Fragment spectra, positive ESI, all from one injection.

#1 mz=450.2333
155.070  1000, 433.207  848 (C20H33O10+), 434.210  273, 173.081  219, 217.107  168 (C10H17O5+), 111.046  117 (C6H7O2+), 389.180  114 (C18H29O9+), 156.074  95, 83.051  46 (C5H7O+), 129.056  39, 127.077  33, 435.222  31, 433.150  30, 433.122  30, 390.191  29, 345.161  28, 136.064  26, 218.113  23, 199.098  21
Call: Likely 1,4,7,14,17,20-hexaoxacyclohexacosane-8,13,21,26-tetrone, O=C1CCCCC(=O)OCCOCCOC(=O)CCCCC(=O)OCCOCCO1 (C20H32O10, [M+NH4]+). Likely class: Carboxylic acids and derivatives. Retention 34 s.
Structure candidates for C20H32O10 [M+NH4]+, most likely first: 0.74 1,4,7,14,17,20-hexaoxacyclohexacosane-8,13,21,26-tetrone, O=C1CCCCC(=O)OCCOCCOC(=O)CCCCC(=O)OCCOCCO1 | 0.26 other

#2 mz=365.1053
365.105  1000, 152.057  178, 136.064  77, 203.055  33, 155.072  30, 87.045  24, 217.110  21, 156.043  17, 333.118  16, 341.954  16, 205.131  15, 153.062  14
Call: Tentative composition C12H22NaO11+. This scan alone may not settle the call. Retention 37 s.

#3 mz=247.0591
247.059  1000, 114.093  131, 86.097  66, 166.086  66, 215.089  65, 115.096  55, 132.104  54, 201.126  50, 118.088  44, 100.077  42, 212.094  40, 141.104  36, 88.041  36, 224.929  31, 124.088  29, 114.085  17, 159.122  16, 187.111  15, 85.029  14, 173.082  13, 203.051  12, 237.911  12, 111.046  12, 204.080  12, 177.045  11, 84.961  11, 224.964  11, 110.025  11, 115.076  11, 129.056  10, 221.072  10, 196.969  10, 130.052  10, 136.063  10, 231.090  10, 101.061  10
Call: Tentative composition C9H12KN4O2+. This ion alone may not settle the call. Retention 37 s.

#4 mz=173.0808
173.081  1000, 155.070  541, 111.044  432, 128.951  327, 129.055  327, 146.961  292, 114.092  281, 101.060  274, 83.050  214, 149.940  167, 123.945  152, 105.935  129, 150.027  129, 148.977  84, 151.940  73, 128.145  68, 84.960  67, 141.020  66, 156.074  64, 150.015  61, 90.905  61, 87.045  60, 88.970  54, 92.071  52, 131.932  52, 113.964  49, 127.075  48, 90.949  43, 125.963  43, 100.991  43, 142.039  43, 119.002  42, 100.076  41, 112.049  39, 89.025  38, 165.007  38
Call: Ion formula C8H13O4+; adduct and structure open. Possibly formed in the source. Retention 38 s.

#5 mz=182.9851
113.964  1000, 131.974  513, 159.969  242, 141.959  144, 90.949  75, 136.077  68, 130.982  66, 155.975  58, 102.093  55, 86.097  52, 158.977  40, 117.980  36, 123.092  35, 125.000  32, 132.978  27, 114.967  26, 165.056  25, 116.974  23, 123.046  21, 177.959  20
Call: Reads as inorganic or metal-containing ion. Retention 39 s.

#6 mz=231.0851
231.085  1000 (C9H12N4NaO2+ (precursor)), 85.029  280 (C4H5O2+), 214.059  94 (C9H9N3NaO2+), 173.081  54, 86.061  26 (C4H8NO+), 86.097  13, 215.063  12, 188.079  12 (C8H11N3NaO+), 208.959  7, 144.102  7, 171.065  6
Call: Likely formula C9H12N4O2 ([M+Na]+, ion C9H12N4NaO2+). This scan alone may not settle the call. Retention 40 s.

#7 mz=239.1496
89.060  1000 (C4H9O2+), 133.086  462, 178.061  278, 195.126  174, 195.091  161, 192.076  122, 149.071  97, 239.148  74 (C10H23O6+ (precursor)), 209.107  67, 233.925  67, 171.924  64, 188.927  62, 194.946  61, 88.077  57, 217.962  51, 215.915  30, 107.071  29, 88.040  29, 203.913  27, 193.932  26, 87.045  25, 151.088  25, 151.098  24, 203.940  24, 90.064  21
Call: Tentatively pentaethylene glycol, OCCOCCOCCOCCOCCO or a related isomer (C10H22O6, [M+H]+). Retention 40 s.
Structure candidates for C10H22O6 [M+H]+, most likely first: 0.43 pentaethylene glycol, OCCOCCOCCOCCOCCO | 0.57 other

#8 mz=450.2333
155.070  1000, 433.207  836 (C20H33O10+), 173.081  254, 434.210  241, 217.110  168, 111.046  119 (C6H7O2+), 389.180  104 (C18H29O9+), 156.076  91, 127.077  41 (C7H11O2+), 83.050  36, 129.056  36, 261.137  32, 433.151  32, 218.114  28, 199.098  22
Call: Likely 1,4,7,14,17,20-hexaoxacyclohexacosane-8,13,21,26-tetrone, O=C1CCCCC(=O)OCCOCCOC(=O)CCCCC(=O)OCCOCCO1 (C20H32O10, [M+NH4]+). Likely class: Carboxylic acids and derivatives. Retention 41 s.
Structure candidates for C20H32O10 [M+NH4]+, most likely first: 0.74 1,4,7,14,17,20-hexaoxacyclohexacosane-8,13,21,26-tetrone, O=C1CCCCC(=O)OCCOCCOC(=O)CCCCC(=O)OCCOCCO1 | 0.26 other

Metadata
Organism or sample type: Homo sapiens
Acquired on: Q Exactive
Preparation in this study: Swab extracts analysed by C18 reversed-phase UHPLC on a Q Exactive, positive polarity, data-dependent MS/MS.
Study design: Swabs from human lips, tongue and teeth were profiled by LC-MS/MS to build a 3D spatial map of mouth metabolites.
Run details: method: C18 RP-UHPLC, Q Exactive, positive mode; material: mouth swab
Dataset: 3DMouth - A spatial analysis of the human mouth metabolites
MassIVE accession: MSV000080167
